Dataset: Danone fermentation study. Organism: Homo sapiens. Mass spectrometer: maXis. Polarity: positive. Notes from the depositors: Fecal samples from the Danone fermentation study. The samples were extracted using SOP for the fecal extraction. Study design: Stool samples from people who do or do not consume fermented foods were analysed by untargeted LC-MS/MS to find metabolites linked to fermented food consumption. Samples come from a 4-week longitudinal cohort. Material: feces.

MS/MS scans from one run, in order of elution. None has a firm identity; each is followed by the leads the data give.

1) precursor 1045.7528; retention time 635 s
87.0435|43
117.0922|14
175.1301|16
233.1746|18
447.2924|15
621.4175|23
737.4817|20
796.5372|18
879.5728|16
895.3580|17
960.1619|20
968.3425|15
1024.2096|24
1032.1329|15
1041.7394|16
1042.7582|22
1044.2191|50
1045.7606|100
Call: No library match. No formula scored well. Fragments with one fitting formula: 87.0435 C4H7O2+.

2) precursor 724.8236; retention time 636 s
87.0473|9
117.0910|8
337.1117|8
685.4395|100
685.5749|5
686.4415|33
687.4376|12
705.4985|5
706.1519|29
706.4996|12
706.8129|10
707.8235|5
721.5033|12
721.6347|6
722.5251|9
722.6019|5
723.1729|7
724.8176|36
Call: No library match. No formula scored well. Mass differences fit H2O to 706.8129. Fragments with one fitting formula: 117.0910 C6H13O2+.

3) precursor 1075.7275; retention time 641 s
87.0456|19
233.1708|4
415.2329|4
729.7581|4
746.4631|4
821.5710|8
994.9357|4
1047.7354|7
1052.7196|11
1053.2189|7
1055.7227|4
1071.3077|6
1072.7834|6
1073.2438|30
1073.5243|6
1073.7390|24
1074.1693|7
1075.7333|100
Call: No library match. No formula scored well. Mass differences fit HF to 1055.7227.

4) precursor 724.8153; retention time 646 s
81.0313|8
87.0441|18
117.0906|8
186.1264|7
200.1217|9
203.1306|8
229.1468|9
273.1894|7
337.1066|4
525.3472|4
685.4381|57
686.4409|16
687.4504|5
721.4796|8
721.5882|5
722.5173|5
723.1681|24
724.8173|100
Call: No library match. No formula scored well. Fragments with one fitting formula: 117.0906 C6H13O2+, 87.0441 C4H7O2+.

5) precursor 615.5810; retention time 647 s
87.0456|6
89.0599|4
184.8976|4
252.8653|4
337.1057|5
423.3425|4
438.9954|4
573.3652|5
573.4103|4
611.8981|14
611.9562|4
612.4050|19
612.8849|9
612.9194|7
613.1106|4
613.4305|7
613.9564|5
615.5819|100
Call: Best ion formula, uncertain: C38H76N2NaO2+. This ion alone may not settle the call.

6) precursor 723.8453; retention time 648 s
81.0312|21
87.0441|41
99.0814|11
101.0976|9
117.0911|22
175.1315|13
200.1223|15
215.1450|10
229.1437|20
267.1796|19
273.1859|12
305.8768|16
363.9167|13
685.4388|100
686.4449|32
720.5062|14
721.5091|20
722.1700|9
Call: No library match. No formula scored well. Fragments with one fitting formula: 117.0911 C6H13O2+, 87.0441 C4H7O2+.

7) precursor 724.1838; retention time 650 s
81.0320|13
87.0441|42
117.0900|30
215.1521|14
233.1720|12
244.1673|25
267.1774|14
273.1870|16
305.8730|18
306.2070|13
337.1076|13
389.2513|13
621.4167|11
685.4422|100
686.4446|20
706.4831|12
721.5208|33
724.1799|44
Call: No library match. No formula scored well. Fragments with one fitting formula: 87.0441 C4H7O2+.

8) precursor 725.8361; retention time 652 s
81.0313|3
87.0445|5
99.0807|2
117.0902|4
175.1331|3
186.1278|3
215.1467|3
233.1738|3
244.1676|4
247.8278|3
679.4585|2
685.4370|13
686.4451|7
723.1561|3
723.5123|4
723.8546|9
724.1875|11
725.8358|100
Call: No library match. No formula scored well. Fragments with one fitting formula: 99.0807 C6H11O+, 87.0445 C4H7O2+.

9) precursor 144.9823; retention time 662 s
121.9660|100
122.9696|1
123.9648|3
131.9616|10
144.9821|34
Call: Likely inorganic or metal-containing ion.

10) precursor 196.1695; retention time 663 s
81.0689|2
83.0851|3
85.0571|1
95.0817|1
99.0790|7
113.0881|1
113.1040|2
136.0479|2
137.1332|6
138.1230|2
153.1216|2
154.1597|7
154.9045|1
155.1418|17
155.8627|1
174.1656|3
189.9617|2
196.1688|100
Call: Composition C12H22NO+; not identified further. This scan alone may not settle the call.
Peak assignments: 196.1688: C12H22NO+ precursor; 155.1418: C10H19O+ (C2H3N lost); 154.1597: C10H20N+ (C2H2O lost); 137.1332: C10H17+ (C2H5NO lost); 83.0851: C6H11+; 81.0689: C6H9+

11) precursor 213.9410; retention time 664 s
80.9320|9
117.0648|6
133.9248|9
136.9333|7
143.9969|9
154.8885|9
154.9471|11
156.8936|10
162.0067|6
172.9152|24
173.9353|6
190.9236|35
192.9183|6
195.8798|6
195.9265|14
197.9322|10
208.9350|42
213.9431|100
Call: Likely inorganic or metal-containing ion.

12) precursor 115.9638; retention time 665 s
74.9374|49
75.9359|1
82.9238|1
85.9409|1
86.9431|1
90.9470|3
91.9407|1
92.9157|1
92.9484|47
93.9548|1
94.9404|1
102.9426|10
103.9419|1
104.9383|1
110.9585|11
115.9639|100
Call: Likely inorganic or metal-containing ion.

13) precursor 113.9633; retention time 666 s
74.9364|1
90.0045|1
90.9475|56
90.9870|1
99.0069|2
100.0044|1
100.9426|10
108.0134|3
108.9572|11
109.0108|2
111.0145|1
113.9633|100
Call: Likely inorganic or metal-containing ion.

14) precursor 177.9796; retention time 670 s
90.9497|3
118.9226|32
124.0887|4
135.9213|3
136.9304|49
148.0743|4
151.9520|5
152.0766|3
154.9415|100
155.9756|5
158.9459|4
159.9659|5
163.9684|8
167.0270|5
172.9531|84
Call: Likely inorganic or metal-containing ion.

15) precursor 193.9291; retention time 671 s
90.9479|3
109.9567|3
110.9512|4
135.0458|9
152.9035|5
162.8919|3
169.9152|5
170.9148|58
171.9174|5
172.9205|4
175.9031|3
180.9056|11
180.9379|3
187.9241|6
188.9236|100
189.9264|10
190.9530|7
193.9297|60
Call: Likely inorganic or metal-containing ion.

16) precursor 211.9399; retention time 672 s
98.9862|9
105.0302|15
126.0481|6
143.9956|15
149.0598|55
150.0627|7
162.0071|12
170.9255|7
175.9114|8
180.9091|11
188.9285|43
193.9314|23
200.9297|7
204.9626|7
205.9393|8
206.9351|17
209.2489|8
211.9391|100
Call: Likely inorganic or metal-containing ion.

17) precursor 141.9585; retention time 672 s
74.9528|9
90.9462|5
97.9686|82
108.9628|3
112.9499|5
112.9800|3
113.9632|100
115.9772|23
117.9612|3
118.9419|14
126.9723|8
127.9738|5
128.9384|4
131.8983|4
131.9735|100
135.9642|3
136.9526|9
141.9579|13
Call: Likely inorganic or metal-containing ion.

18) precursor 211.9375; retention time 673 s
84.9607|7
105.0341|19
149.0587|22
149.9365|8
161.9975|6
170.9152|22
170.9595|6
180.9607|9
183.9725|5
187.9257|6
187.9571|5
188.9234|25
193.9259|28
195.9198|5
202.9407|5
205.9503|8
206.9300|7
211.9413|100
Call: Likely inorganic or metal-containing ion.

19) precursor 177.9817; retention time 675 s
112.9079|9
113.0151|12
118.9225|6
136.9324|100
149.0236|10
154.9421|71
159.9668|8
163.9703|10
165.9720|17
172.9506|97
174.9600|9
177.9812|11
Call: Likely inorganic or metal-containing ion.

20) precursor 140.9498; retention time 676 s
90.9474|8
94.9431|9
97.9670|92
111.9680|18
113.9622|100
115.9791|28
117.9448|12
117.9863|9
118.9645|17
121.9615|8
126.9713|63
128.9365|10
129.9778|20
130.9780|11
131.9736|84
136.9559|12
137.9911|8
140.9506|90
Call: Likely inorganic or metal-containing ion.

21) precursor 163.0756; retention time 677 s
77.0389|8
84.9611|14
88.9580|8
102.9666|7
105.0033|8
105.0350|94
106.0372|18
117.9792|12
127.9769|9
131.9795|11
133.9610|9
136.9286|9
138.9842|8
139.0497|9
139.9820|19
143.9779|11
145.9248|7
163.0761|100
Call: Likely formula C10H10O2 ([M+H]+, ion C10H11O2+). Some main peaks are unassigned, so the spectrum may be mixed.

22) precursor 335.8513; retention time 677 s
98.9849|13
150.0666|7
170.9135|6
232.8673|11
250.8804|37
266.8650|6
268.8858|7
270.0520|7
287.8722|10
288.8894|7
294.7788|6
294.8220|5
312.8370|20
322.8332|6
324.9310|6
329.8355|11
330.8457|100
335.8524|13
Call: Likely inorganic or metal-containing ion.

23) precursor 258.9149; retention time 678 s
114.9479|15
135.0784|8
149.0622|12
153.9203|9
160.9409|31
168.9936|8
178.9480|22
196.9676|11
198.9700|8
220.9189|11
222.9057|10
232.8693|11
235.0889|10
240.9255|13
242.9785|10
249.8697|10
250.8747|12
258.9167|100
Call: Likely inorganic or metal-containing ion.

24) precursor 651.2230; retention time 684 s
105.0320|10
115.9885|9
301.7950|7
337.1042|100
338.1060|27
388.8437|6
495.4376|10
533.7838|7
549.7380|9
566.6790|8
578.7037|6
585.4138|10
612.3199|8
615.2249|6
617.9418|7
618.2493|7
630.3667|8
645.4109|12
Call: Best ion formula, uncertain: C36H36NaO10+. This scan alone may not settle the call.
Peak assignments: 337.1042: C18H18NaO5+

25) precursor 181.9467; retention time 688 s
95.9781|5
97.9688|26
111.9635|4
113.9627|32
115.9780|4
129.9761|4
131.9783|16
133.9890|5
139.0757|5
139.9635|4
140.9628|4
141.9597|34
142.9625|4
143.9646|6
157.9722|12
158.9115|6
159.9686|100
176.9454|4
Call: Likely inorganic or metal-containing ion.
